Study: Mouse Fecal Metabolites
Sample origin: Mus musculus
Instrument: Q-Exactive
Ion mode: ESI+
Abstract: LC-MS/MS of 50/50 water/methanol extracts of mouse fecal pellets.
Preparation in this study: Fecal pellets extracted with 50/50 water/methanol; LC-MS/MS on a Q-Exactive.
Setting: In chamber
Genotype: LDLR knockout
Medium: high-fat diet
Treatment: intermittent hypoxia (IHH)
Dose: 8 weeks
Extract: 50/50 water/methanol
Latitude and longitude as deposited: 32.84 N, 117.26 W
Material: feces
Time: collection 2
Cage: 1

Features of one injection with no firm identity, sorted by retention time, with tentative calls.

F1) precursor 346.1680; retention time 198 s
15-50%: 81.0700 [C6H9+] 86.0965 [C5H12N+] 93.0699 [C7H9+] 95.0854 [C7H11+] 107.0855 [C8H11+] 109.1025 119.0855 [C9H11+] 121.1013 [C9H13+] 123.1171 [C9H15+] 147.1168 [C11H15+] 149.1324 [C11H17+] 165.0908 [C10H13O2+] 175.1481 [C13H19+] 193.1591 [C13H21O+] 205.1590 [C14H21O+] 267.1784 301.1792 329.1793
above 50% of base peak: 60.0448 [C2H6NO+] 126.0220 [C2H8NO3S+] 221.1534 [C14H21O2+] 283.1689
ID: Best ion formula, uncertain: C16H28NO5S+. A better scan would help confirm this.

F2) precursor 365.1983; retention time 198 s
4-15%: 59.0496 [C3H7O+] 81.0700 [C6H9+] 93.0699 [C7H9+] 95.0854 [C7H11+] 107.0855 [C8H11+] 109.1012 [C8H13+] 120.0811 121.1012 [C9H13+] 173.0961 [C12H13O+] 177.1639 [C13H21+] 187.1117 [C13H15O+] 209.1323 249.1633 [C19H21+] 268.1772 301.1785 [C19H25O3+ loss of CH2O2 + H2O] 332.1932
15-50%: 126.0220 211.1117 285.1841 [C19H25O2+ loss of CH4O4] 313.1789 331.1896
above 50% of base peak: 267.1737 [C19H23O+ loss of CH6O5]
ID: Likely formula C20H28O6 ([M+H]+, ion C20H29O6+).

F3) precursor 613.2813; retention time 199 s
4-15%: 159.1167 [C12H15+] 199.1481 [C15H19+] 213.1637 [C16H21+] 227.1781 [C17H23+] 241.1947 [C18H25+] 320.2450 336.2399 464.2682 [C22H42NO7S+] 481.2811 499.2922 516.2985 [C26H46NO7S+ loss of H3NO3S]
15-50%: 208.0638 [C7H14NO4S+] 209.1325 227.1429 [C16H19O+] 319.2412 338.2553 463.2706 480.2776 [C22H42NO10+] 498.2886 [C23H48NO6S2+]
above 50% of base peak: 126.0220 [C2H8NO3S+] 337.2517 462.2671 [C22H40NO9+]
ID: [M+NH4]+ of C26H45NO10S2; a weak lead is 3-Sulfocholyltaurine, CC(CCC(=O)NCCS(=O)(=O)O)C1CCC2C3C(O)CC4CC(OS(=O)(=O)O)CCC4(C)C3CC(O)C12C or something close to it.
Chance of each structure for C26H45NO10S2 [M+NH4]+: 3-Sulfocholyltaurine, CC(CCC(=O)NCCS(=O)(=O)O)C1CCC2C3C(O)CC4CC(OS(=O)(=O)O)CCC4(C)C3CC(O)C12C 0.28; CC(CCC(=O)NCCS(=O)(=O)O)C1CCC2C3C(OS(=O)(=O)O)CC4CC(O)CCC4(C)C3CC(O)C12C 0.14; CC(CCC(=O)NCCS(=O)(=O)O)C1CCC2C3C(O)CC4CC(O)CCC4(C)C3CC(OS(=O)(=O)O)C12C (in silico) 0.03; not listed 0.55
